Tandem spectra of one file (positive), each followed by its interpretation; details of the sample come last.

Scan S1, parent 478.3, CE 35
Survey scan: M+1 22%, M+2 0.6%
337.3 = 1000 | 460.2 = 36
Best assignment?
Tentative composition C23H45NO7P+. This scan alone may not settle the call. Retention 37.1 min.

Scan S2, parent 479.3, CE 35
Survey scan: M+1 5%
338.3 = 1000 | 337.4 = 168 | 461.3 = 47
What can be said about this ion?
Tentative composition C23H45NO7P+. The selected precursor is its M+1 isotope peak. Retention 37.1 min.

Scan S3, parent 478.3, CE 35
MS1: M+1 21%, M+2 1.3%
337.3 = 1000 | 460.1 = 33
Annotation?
Tentative composition C23H45NO7P+. This scan alone may not settle the call. Retention 37.1 min.

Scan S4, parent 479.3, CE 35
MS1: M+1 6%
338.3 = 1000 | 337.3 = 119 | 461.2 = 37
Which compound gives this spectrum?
Tentative composition C23H45NO7P+. The selected precursor is its M+1 isotope peak. Retention 37.1 min.

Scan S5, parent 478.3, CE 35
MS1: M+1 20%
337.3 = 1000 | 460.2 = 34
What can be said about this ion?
Tentative composition C23H45NO7P+. This scan alone may not settle the call. Retention 37.1 min.

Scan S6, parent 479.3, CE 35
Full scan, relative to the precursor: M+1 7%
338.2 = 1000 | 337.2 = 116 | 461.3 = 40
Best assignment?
A weak lead: LPE 18:2, C23H44NO7P, [M+H]+. The selected precursor is its M+1 isotope peak. Retention 37.2 min.

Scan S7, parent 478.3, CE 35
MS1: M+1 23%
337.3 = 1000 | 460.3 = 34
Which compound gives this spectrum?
Tentative composition C23H45NO7P+. This scan alone may not settle the call. Retention 37.2 min.

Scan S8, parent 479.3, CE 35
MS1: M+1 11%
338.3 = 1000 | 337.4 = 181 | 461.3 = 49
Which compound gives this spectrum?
Tentative composition C23H45NO7P+. The selected precursor is its M+1 isotope peak. Retention 37.2 min.

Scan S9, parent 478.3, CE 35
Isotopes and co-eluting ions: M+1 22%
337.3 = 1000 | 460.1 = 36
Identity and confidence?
Tentative composition C23H45NO7P+. This scan alone may not settle the call. Retention 37.2 min.

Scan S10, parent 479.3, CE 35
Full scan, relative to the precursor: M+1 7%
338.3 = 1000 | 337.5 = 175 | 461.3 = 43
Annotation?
Tentative composition C23H45NO7P+. The selected precursor is its M+1 isotope peak. Retention 37.2 min.

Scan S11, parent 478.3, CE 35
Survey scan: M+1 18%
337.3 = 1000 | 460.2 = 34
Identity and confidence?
Tentative composition C23H45NO7P+. This scan alone may not settle the call. Retention 37.2 min.

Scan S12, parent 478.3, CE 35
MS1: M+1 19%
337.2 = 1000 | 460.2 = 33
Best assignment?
Tentative composition C23H45NO7P+. This scan alone may not settle the call. Retention 37.3 min.

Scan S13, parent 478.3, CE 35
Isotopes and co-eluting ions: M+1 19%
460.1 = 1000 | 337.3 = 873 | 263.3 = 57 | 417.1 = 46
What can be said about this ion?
Tentative composition C23H45NO7P+. This scan alone may not settle the call. Retention 37.8 min.

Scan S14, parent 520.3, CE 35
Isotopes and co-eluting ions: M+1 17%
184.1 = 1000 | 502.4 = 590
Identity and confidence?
Tentative composition C26H51NO7P+. This scan alone may not settle the call. Retention 38.7 min.

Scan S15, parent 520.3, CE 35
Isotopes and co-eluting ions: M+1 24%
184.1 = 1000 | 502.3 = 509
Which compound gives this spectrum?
Ion C26H51NO7P+, likely [M+H]+ of C26H50NO7P; structure open. Likely class: Glycerophospholipids. This scan alone may not settle the call. Retention 38.7 min.

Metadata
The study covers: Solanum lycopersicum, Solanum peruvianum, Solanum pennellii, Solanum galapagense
Mass spectrometer: LTQ-FT (Thermo Fisher Scientific)
Sample metadata: tissue: fruit; organism: Solanum lycopersicum; cultivar: Micro-Tom
Study: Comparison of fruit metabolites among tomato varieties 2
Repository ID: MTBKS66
